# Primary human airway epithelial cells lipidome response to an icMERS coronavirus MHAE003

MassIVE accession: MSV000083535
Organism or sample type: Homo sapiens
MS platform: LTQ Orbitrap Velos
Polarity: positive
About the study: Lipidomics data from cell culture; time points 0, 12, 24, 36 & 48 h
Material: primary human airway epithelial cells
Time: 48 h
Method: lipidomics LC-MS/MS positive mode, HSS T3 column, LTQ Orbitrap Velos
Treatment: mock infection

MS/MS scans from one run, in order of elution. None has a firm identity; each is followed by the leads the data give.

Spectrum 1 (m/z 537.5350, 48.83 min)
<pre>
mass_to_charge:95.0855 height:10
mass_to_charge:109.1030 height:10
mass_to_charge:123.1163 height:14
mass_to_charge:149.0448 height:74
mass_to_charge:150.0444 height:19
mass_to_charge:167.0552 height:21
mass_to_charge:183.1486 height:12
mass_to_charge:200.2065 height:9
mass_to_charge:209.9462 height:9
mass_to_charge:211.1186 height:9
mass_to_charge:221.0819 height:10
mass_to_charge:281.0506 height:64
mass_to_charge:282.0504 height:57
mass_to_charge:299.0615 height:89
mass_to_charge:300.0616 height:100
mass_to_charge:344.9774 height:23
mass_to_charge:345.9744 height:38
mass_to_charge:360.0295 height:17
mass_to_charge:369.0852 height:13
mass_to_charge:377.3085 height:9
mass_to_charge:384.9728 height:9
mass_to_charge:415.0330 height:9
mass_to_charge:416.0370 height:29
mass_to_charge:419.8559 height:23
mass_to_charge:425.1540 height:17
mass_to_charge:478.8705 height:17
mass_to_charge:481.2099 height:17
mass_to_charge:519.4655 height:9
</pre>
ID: Fragments with one fitting formula: 123.1163 C9H15+, 95.0855 C7H11+. No confident formula. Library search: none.

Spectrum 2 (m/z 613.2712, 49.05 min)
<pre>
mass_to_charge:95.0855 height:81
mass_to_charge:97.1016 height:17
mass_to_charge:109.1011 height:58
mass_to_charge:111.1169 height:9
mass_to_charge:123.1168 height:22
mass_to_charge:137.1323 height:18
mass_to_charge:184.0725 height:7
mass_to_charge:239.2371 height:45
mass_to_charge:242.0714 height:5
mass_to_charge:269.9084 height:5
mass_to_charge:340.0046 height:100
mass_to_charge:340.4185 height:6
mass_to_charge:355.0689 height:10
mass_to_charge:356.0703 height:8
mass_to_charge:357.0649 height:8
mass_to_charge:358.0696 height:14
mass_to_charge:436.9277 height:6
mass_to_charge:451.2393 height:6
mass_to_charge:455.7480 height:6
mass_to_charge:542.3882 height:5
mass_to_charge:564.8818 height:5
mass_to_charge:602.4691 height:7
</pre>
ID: Fragments with one fitting formula: 137.1323 C10H17+, 123.1168 C9H15+, 111.1169 C8H15+, 109.1011 C8H13+, 97.1016 C7H13+, 95.0855 C7H11+. No confident formula. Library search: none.

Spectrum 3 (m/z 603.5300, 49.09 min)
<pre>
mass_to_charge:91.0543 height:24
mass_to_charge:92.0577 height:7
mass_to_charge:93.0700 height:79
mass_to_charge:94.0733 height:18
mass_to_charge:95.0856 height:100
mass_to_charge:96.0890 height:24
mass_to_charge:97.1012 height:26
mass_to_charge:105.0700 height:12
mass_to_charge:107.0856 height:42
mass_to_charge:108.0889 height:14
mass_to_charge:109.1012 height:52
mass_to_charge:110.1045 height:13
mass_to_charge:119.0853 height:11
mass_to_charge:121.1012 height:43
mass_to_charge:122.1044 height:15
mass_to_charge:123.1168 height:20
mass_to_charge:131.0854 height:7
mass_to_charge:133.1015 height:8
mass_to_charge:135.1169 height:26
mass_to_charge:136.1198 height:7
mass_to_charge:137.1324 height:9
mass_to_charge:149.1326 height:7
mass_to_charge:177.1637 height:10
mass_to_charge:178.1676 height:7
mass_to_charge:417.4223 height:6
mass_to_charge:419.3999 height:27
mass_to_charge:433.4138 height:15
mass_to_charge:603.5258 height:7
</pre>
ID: Fragments with one fitting formula: 149.1326 C11H17+, 137.1324 C10H17+, 135.1169 C10H15+, 133.1015 C10H13+, 131.0854 C10H11+, 123.1168 C9H15+, 121.1012 C9H13+, 119.0853 C9H11+, 109.1012 C8H13+, 107.0856 C8H11+, 105.0700 C8H9+, 97.1012 C7H13+, 95.0856 C7H11+, 93.0700 C7H9+, 91.0543 C7H7+. Tentative formulas, best first: C34H71N2O6+ (score 0.14, explains 71%). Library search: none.

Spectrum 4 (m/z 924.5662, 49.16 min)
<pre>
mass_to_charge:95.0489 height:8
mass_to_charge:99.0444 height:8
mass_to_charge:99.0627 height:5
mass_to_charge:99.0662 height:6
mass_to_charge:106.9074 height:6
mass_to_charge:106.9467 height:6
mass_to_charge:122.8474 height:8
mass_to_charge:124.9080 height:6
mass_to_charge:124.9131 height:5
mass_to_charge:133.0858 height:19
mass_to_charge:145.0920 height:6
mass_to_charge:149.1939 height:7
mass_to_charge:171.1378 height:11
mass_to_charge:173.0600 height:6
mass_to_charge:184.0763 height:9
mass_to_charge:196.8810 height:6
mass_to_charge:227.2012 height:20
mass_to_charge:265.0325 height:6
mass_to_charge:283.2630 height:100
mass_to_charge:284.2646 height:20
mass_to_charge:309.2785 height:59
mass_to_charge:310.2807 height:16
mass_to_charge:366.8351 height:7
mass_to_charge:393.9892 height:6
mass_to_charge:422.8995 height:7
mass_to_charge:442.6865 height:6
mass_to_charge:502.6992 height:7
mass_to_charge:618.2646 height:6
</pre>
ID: Fragments with one fitting formula: 99.0662 C3H7N4+, 99.0444 C5H7O2+. No confident formula. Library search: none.

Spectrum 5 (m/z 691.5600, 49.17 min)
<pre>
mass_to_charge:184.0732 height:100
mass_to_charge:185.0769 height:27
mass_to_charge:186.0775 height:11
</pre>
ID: Best ion formula, uncertain: C38H78N2O6P+. The selected precursor is its M+2 isotope peak. Estimated probability 0.72.

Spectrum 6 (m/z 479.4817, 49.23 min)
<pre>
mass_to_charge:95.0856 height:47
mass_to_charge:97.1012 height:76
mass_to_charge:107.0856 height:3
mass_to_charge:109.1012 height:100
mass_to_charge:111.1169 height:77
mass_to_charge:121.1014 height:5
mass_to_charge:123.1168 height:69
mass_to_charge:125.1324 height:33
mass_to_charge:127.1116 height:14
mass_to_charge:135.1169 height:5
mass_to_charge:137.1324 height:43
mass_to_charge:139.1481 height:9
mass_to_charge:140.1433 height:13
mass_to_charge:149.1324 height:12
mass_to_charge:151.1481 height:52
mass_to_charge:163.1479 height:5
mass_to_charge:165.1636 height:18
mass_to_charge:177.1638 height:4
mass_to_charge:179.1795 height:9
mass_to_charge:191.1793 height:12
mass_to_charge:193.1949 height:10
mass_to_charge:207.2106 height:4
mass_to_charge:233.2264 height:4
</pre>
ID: Tentatively the lipid FA 32:1 (C32H62O2, [M+H]+). This scan alone may not settle the call. Estimated probability 0.62.
Peaks:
233.2264 C17H29+
207.2106 C15H27+
193.1949 C14H25+
191.1793 C14H23+
179.1795 C13H23+
177.1638 C13H21+
165.1636 C12H21+
163.1479 C12H19+
151.1481 C11H19+
149.1324 C11H17+
139.1481 C10H19+
137.1324 C10H17+
135.1169 C10H15+
127.1116 C8H15O+
125.1324 C9H17+
123.1168 C9H15+
121.1014 C9H13+
111.1169 C8H15+
109.1012 C8H13+
97.1012 C7H13+
95.0856 C7H11+

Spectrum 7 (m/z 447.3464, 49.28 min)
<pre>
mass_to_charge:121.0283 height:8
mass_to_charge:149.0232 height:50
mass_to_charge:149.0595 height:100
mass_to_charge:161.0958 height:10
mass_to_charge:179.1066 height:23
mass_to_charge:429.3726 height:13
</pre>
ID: Best ion formula, uncertain: C28H47O4+. Estimated probability 0.84.
Peaks:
179.1066 C11H15O2+
161.0958 C11H13O+
149.0595 C9H9O2+
149.0232 C8H5O3+
121.0283 C7H5O2+

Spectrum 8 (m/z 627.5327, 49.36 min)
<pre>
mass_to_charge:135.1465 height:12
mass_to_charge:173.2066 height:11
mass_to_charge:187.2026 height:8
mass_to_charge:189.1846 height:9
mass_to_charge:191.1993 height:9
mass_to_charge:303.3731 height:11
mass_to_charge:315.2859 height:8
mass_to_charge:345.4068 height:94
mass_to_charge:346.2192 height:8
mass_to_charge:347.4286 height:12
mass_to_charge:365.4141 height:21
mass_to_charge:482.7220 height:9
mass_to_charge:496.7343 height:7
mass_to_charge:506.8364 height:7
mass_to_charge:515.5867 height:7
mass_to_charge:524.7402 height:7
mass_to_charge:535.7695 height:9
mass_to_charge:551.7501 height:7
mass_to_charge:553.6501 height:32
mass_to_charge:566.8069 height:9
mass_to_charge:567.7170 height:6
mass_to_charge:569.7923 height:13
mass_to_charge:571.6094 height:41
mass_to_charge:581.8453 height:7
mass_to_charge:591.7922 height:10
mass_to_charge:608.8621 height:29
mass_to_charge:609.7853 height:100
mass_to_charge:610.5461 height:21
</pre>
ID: Composition C41H71O4+; not identified further. This scan alone may not settle the call.

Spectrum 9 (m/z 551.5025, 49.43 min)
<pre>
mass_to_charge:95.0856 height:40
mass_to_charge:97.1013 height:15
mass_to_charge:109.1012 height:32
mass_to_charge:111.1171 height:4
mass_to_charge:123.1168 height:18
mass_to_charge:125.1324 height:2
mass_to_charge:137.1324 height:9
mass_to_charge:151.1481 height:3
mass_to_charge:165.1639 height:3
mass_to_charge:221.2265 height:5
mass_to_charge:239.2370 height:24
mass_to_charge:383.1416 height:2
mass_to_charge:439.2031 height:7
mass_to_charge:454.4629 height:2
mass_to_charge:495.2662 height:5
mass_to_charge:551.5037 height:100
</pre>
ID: Composition C35H67O4+; not identified further. Estimated probability 1.00.
Peaks:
551.5037 C35H67O4+ (precursor)
239.2370 C16H31O+
221.2265 C16H29+
165.1639 C12H21+
151.1481 C11H19+
137.1324 C10H17+
125.1324 C9H17+
123.1168 C9H15+
111.1171 C8H15+
109.1012 C8H13+
97.1013 C7H13+
95.0856 C7H11+

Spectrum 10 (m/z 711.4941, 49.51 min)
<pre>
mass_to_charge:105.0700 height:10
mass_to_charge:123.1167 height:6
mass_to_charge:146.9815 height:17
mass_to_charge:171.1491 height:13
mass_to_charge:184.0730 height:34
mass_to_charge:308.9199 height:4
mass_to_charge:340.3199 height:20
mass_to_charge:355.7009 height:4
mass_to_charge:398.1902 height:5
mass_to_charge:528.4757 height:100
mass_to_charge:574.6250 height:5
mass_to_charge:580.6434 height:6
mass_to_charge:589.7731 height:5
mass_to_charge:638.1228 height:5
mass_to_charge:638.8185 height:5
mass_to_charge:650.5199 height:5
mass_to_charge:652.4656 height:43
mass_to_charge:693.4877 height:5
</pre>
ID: Fragments with one fitting formula: 123.1167 C9H15+, 105.0700 C8H9+. No confident formula. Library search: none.

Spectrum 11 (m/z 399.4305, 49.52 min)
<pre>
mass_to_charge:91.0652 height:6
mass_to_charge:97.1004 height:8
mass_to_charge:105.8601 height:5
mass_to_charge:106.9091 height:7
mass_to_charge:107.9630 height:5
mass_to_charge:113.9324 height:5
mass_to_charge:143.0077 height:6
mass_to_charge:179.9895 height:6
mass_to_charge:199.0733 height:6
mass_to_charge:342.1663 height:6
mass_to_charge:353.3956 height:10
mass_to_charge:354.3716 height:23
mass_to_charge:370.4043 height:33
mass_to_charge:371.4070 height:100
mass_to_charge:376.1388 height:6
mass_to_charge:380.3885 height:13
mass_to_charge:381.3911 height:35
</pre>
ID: Mass differences fit C2H7N to 354.3716. Fragments with one fitting formula: 97.1004 C7H13+. No confident formula. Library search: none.

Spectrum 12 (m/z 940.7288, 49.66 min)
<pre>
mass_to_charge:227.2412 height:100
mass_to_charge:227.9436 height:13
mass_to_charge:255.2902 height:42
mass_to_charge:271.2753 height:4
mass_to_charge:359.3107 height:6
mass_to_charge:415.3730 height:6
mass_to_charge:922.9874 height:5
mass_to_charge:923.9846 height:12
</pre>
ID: Composition C50H102NO14+; not identified further. This scan alone may not settle the call. Much of the strong signal is not assigned to this ion.

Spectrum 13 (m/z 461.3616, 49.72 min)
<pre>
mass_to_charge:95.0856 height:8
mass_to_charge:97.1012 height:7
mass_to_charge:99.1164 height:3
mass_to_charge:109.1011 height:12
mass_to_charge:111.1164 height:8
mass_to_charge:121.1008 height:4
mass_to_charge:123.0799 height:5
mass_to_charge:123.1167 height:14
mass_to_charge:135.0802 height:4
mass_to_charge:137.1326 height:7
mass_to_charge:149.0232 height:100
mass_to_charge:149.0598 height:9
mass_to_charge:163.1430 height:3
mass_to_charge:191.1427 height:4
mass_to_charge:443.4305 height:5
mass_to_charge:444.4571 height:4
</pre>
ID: Likely formula C29H48O4 ([M+H]+, ion C29H49O4+). Estimated probability 0.87.
Peaks:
149.0598 C9H9O2+
149.0232 C8H5O3+
137.1326 C10H17+
135.0802 C9H11O+
123.1167 C9H15+
123.0799 C8H11O+
121.1008 C9H13+
111.1164 C8H15+
109.1011 C8H13+
97.1012 C7H13+
95.0856 C7H11+
Ranked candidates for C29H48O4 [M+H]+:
1-O-decyl 2-O-undecyl benzene-1,2-dicarboxylate, CCCCCCCCCCCOC(=O)c1ccccc1C(=O)OCCCCCCCCCC, p=19%
2-henicosoxycarbonylbenzoic acid, CCCCCCCCCCCCCCCCCCCCCOC(=O)c1ccccc1C(=O)O, p=7%
1-O-decyl 2-O-(9-methyldecyl) benzene-1,2-dicarboxylate, CCCCCCCCCCOC(=O)c1ccccc1C(=O)OCCCCCCCCC(C)C, p=3%
something else, p=71%

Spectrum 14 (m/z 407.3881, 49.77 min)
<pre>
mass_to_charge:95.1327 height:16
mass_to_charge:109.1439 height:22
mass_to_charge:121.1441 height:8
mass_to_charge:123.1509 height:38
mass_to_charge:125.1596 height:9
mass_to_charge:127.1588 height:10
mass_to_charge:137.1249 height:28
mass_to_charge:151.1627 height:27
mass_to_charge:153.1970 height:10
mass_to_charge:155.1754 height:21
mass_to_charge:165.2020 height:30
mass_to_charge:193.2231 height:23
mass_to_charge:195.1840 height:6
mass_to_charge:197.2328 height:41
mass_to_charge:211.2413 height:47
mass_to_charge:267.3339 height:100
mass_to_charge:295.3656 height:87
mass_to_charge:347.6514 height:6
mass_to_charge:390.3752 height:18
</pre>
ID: Composition C27H51O2+; not identified further. This scan alone may not settle the call. Much of the strong signal is not assigned to this ion.

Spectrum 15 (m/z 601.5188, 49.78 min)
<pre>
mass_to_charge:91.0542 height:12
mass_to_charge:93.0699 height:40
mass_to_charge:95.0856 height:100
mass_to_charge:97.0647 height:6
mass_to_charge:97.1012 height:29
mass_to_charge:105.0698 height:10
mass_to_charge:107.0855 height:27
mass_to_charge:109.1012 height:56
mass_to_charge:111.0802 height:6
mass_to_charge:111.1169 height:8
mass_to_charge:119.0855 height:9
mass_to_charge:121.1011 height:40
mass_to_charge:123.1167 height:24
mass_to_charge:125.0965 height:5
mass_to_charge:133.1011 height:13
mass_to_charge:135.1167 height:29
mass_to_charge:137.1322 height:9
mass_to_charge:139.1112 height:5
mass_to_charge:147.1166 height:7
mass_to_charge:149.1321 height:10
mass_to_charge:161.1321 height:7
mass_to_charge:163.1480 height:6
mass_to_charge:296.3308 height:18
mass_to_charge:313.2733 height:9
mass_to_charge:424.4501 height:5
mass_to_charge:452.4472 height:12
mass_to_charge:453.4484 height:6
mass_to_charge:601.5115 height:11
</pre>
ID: Likely formula C39H70O5 ([M+H-H2O]+, ion C39H69O4+). Estimated probability 0.79.
Peaks:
313.2733 C19H37O3+
163.1480 C12H19+
161.1321 C12H17+
149.1321 C11H17+
147.1166 C11H15+
139.1112 C9H15O+
137.1322 C10H17+
135.1167 C10H15+
133.1011 C10H13+
125.0965 C8H13O+
123.1167 C9H15+
121.1011 C9H13+
119.0855 C9H11+
111.1169 C8H15+
111.0802 C7H11O+
109.1012 C8H13+
107.0855 C8H11+
105.0698 C8H9+
97.1012 C7H13+
97.0647 C6H9O+
95.0856 C7H11+
93.0699 C7H9+
91.0542 C7H7+

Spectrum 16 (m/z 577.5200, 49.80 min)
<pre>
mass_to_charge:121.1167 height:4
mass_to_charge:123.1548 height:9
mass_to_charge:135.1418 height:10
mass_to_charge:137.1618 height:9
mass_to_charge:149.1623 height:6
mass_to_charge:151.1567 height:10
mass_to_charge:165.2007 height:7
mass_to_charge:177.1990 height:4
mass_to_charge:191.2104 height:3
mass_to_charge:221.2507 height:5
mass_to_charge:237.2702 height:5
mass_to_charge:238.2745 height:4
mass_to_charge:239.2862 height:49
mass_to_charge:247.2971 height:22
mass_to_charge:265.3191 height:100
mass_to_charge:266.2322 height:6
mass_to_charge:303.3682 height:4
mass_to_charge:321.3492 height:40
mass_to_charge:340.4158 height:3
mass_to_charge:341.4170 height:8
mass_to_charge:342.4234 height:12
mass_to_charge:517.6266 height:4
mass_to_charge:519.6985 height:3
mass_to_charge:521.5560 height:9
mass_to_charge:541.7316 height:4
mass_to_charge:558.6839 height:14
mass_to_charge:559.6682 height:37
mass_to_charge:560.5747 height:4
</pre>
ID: Composition C37H69O4+; not identified further. This scan alone may not settle the call.

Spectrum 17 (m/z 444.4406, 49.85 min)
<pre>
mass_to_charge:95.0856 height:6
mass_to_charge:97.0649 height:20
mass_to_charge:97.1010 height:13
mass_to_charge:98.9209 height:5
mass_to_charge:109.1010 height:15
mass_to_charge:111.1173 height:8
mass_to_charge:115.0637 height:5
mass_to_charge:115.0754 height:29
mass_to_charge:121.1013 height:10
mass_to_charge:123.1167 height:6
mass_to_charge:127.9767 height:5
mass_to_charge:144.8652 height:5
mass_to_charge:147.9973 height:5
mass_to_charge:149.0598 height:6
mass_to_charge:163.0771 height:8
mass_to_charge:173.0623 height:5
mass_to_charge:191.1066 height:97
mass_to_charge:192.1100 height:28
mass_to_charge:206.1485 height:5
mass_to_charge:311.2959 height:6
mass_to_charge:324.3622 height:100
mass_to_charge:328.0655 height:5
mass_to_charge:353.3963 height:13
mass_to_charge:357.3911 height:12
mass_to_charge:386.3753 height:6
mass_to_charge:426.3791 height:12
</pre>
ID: Best ion formula, uncertain: C27H58NO3+. Estimated probability 0.83.
Peaks:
324.3622 C22H46N+
123.1167 C9H15+
121.1013 C9H13+
115.0754 C6H11O2+
111.1173 C8H15+
109.1010 C8H13+
97.1010 C7H13+
97.0649 C6H9O+
95.0856 C7H11+

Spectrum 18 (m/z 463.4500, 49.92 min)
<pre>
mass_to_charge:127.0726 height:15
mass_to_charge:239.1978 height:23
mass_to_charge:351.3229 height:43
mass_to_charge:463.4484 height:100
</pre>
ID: Likely formula C27H54N6 ([M+H]+, ion C27H55N6+). Estimated probability 0.81.
Peaks:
463.4484 C27H55N6+ (precursor)
351.3229 C19H39N6+
239.1978 C11H23N6+
Ranked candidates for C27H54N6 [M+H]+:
CC(C)(C)CC(C)(C)Nc1nc(NC(C)(C)CC(C)(C)C)nc(NC(C)(C)CC(C)(C)C)n1, p=23%
CCCCCC(C)(C)Nc1nc(NC(C)(C)CCCCC)nc(NC(C)(C)CCCCC)n1, p=9%
CCCCC(CC)CNc1nc(NCC(CC)CCCC)nc(NCC(CC)CCCC)n1, p=7%
CCCCCC(C)(C)Nc1nc(N)nc(N(C(C)(C)CCCCC)C(C)(C)CCCCC)n1, p=6%
something else, p=55%

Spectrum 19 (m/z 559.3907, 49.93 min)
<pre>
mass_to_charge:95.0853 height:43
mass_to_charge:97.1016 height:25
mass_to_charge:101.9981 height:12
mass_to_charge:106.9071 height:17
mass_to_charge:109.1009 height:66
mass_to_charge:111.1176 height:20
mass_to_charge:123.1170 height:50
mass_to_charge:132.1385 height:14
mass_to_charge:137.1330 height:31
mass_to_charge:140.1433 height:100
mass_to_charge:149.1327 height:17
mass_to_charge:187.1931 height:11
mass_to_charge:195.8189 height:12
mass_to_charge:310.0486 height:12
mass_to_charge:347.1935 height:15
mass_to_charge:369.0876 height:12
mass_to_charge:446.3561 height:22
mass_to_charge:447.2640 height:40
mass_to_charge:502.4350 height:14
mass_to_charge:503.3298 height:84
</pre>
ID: Mass differences fit C4H8 to 503.3298. Fragments with one fitting formula: 149.1327 C11H17+, 140.1433 C9H18N+, 137.1330 C10H17+, 132.1385 C7H18NO+, 123.1170 C9H15+, 111.1176 C8H15+, 109.1009 C8H13+, 97.1016 C7H13+, 95.0853 C7H11+. No confident formula. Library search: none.
